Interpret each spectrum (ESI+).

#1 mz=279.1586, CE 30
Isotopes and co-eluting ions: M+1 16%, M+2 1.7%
30-100%:
149.0232 [C8H5O3+]
0-10%:
57.0707 [C4H9+] 71.0863 [C5H11+] 167.0339 [C8H7O4+]
Interpretation: [M+H]+ of C16H22O4; best candidate, uncertain: MEHP, CCCCC(CC)COC(=O)c1ccccc1C(=O)O. Estimated probability 0.58. Elutes at 2.5 min.
Possible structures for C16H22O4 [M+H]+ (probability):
  MEHP, CCCCC(CC)COC(=O)c1ccccc1C(=O)O 0.58
  Octyl hydrogen phthalate, CCCCCCCCOC(=O)c1ccccc1C(=O)O 0.04
  other 0.38

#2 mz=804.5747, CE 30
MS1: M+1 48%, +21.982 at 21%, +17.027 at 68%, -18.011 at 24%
30-100%:
184.0732 [C5H15NO4P+]
10-30%:
413.2667 [C19H42O7P+] 414.2685
0-10%:
74.9670 161.1790 198.0170 [C4H9NO6P+] 201.8704 228.8296 296.1450 [C22H18N+] 366.7073 370.6731 667.0703
Interpretation: Tentative composition C43H83NO10P+. Estimated probability 0.82. Elutes at 2.5 min.

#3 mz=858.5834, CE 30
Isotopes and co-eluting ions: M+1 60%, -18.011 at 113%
30-100%:
184.0730 [C5H15NO4P+]
10-30%:
86.0971 [C5H12N+] 92.1056
0-10%:
116.9653 207.1761 247.9800 [C3H7NO10P+] 448.3184 [C23H47NO5P+] 485.7622 501.2509 513.6264 688.3256
Interpretation: Tentative composition C46H85NO11P+. Estimated probability 0.60. Elutes at 2.5 min.

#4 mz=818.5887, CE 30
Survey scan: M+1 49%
30-100%:
184.0731 [C5H15NO4P+]
0-10%:
86.0970 [C5H12N+]
Interpretation: A weak lead: PC 36:2;O2, C44H84NO10P, [M+H]+. Estimated probability 0.67. Elutes at 2.5 min.

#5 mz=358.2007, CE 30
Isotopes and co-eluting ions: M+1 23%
30-100%:
191.1065 [C12H15O2+ from *C(C)(C)c1ccc(OCC2CO2)cc1] 298.3105
10-30%:
135.0805 [C9H11O+] 161.0959 [C11H13O+] 358.2005 [C21H28NO4+ precursor]
0-10%:
92.1009 92.1058 199.2256 355.7887
Interpretation: [M+NH4]+ of C21H24O4, probably Bisphenol A diglycidyl ether, CC(C)(c1ccc(OCC2CO2)cc1)c1ccc(OCC2CO2)cc1. Estimated probability 0.71. Elutes at 2.5 min.
Possible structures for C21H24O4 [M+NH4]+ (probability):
  Bisphenol A diglycidyl ether, CC(C)(c1ccc(OCC2CO2)cc1)c1ccc(OCC2CO2)cc1 0.71
  CC(C)(c1ccc(OCC2CO2)cc1)c1ccc(OC2COC2)cc1 0.06
  CC(C)(c1ccc(OCC2CO2)cc1)c1ccc(OC2CCO2)cc1 0.03
  CC1(Oc2ccc(C(C)(C)c3ccc(OC4(C)CO4)cc3)cc2)CO1 0.03
  other 0.17

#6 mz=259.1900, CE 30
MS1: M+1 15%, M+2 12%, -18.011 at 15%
30-100%:
101.0601 [C5H9O2+] 111.0443 [C6H7O2+] 129.0546 [C6H9O3+] 147.0650 [C6H11O4+]
10-30%:
57.0708 [C4H9+] 71.0864 [C5H11+] 83.0497 [C5H7O+] 92.1008 203.1067
0-10%:
55.0552 [C4H7+] 89.0465 92.1060 175.9848 189.9877 211.2492
Interpretation: Likely Mono(2-ethylhexyl) adipate, CCCCC(CC)COC(=O)CCCCC(=O)O or a close isomer (C14H26O4, [M+H]+). Estimated probability 0.82. Elutes at 2.5 min.
Possible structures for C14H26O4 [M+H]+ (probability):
  Mono(2-ethylhexyl) adipate, CCCCC(CC)COC(=O)CCCCC(=O)O 0.40
  Diisobutyl adipate, CC(C)COC(=O)CCCCC(=O)OCC(C)C 0.04
  other 0.56

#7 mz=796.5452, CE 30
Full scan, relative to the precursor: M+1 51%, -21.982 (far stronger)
30-100%:
184.0732 [C5H15NO4P+] 613.4743 [C39H66O3P+]
10-30%:
92.1046 140.8819
Interpretation: Likely formula C44H78NO9P ([M+H]+, ion C44H79NO9P+). A better scan would help confirm this. Estimated probability 0.75. Elutes at 2.5 min.

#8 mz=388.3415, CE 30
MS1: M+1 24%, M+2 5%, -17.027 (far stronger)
30-100%:
92.1017 111.0442 [C6H7O2+] 129.0546 [C6H9O3+] 147.0650 [C6H11O4+]
10-30%:
76.9490 81.9352 92.1067 101.0601 [C5H9O2+] 285.1617
Interpretation: [M+NH4]+ of C22H42O4, probably Di(2-ethylhexyl) adipate, CCCCC(CC)COC(=O)CCCCC(=O)OCC(CC)CCCC. Another ion of the same compound would help confirm this. Estimated probability 0.79. Elutes at 2.5 min.

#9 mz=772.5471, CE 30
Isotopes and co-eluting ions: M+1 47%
30-100%:
184.0732 [C5H15NO4P+]
0-10%:
86.0970 [C5H12N+]
Interpretation: Likely the lipid PC 34:3;O (C42H78NO9P, [M+H]+). Estimated probability 0.87. Elutes at 2.5 min.

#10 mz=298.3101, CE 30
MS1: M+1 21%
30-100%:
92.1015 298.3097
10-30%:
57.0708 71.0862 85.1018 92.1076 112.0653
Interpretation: The ion is C19H40NO+. A better scan would help confirm this. Elutes at 2.5 min.

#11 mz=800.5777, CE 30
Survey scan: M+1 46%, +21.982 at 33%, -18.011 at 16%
30-100%:
184.0732 [C5H15NO4P+]
0-10%:
86.0969 [C5H12N+] 92.1023
Interpretation: Tentative composition C44H83NO9P+. Estimated probability 0.88. Elutes at 2.5 min.

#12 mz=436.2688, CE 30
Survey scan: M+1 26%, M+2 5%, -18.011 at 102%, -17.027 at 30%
30-100%:
135.0805 [C9H11O+] 209.1169 [C12H17O3+]
10-30%:
92.1048
0-10%:
59.0612 117.0554 [C5H9O3+] 149.0228 201.0328
Interpretation: [M+NH4]+ of C24H34O6, probably CC(C)OCC(O)COc1ccc(C(C)(C)c2ccc(OCC(O)CO)cc2)cc1. Likely class: Benzene and substituted derivatives. Estimated probability 0.77. Elutes at 2.5 min.
Possible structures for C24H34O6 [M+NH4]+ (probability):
  CC(C)OCC(O)COc1ccc(C(C)(C)c2ccc(OCC(O)CO)cc2)cc1 0.77
  other 0.23

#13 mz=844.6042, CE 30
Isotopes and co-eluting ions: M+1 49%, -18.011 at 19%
30-100%:
184.0731 [C5H15NO4P+]
0-10%:
64.9818 86.1040 252.9500 317.1847
Interpretation: Likely the lipid PC 38:3;O2 (C46H86NO10P, [M+H]+). Estimated probability 0.81. Elutes at 2.5 min.

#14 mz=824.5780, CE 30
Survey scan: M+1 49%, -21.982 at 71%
30-100%:
92.1034 184.0730 [C5H15NO4P+]
10-30%:
669.7341
0-10%:
68.0601 70.0919 118.9201 197.8562 307.3229 345.6988
Interpretation: Likely the lipid PC 38:5;O (C46H82NO9P, [M+H]+). Estimated probability 0.74. Elutes at 2.5 min.

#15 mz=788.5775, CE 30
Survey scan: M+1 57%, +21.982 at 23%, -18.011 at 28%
30-100%:
184.0732 [C5H15NO4P+]
0-10%:
86.0970 [C5H12N+] 199.9082 306.3391
Interpretation: Likely formula C43H82NO9P ([M+H]+, ion C43H83NO9P+). Estimated probability 0.81. Elutes at 2.5 min.

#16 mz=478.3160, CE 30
30-100%:
88.1126 135.0804 [C9H11O+] 209.1169 [C12H17O3+]
10-30%:
251.1627
0-10%:
59.0611 75.0447 [C3H7O2+] 106.9358 133.9325 294.2121
Interpretation: Tentative composition C27H44NO6+. Estimated probability 0.81. The spectrum may be mixed. Elutes at 2.5 min.

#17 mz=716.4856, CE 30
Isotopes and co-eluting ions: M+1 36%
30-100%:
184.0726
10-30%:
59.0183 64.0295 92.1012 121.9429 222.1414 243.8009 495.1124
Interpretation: Likely formula C38H72NO10P ([M+H-H2O]+, ion C38H71NO9P+). Elutes at 2.6 min.

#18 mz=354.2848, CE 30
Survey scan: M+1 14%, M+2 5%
30-100%:
103.0757 [C5H11O2+]
10-30%:
59.0500 [C3H7O+] 79.0604 87.0445 [C4H7O2+] 101.0063 117.0569 189.7937 263.0516
Interpretation: Tentative composition C17H40NO6+. A better scan would help confirm this. Estimated probability 0.69. Elutes at 2.6 min.
Possible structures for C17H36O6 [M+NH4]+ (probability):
  CCCCCCOCCOCCOCCOCCOCCOC 0.14
  other 0.86

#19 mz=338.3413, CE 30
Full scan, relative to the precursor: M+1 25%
30-100%:
57.0707 [C4H9+] 69.0706 [C5H9+] 71.0863 [C5H11+] 81.0705 [C6H9+] 83.0861 [C6H11+] 85.1018 [C6H13+] 95.0860 [C7H11+] 97.1016 [C7H13+] 109.1015 [C8H13+] 111.1171 [C8H15+] 114.0916 [C6H12NO+] 121.1013 [C9H13+] 135.1168 [C10H15+] 149.1325 [C11H17+] 303.3044 [C22H39+ loss of H2O + NH3] 321.3151 [C22H41O+ loss of NH3] 338.3412 [C22H44NO+ precursor]
10-30%:
55.0551 [C4H7+] 100.0761 [C5H10NO+] 111.0807 [C7H11O+] 123.1169 [C9H15+] 128.1071 [C7H14NO+]
Interpretation: Likely formula C22H43NO ([M+H]+, ion C22H44NO+). Estimated probability 0.95. Elutes at 2.6 min.

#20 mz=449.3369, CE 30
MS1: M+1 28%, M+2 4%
30-100%:
59.0612 [C2H7N2+]
Interpretation: Tentative composition C26H45N2O4+. A better scan would help confirm this. Estimated probability 0.82. Elutes at 2.6 min.

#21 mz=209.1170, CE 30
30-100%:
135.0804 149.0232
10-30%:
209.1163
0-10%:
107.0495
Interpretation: The ion is C12H17O3+. Possibly formed in the source. Some main peaks are unassigned, so the spectrum may be mixed. The spectrum may be mixed. Elutes at 2.6 min.

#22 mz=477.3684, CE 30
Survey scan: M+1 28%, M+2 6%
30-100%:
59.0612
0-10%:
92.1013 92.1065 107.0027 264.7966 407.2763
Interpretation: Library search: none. Ranked ion formulas (unconfirmed): C28H49N2O4+ (44% of fragment height). Elutes at 2.6 min.

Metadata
Organism: Homo sapiens
Mass spectrometer: Thermo Q Exactive Orbitrap
Material: cultured CD34+-derived reticulocytes
Extract: MeOH:MeCN:H2O (5:3:2)
Method: lipidomics, positive mode
Data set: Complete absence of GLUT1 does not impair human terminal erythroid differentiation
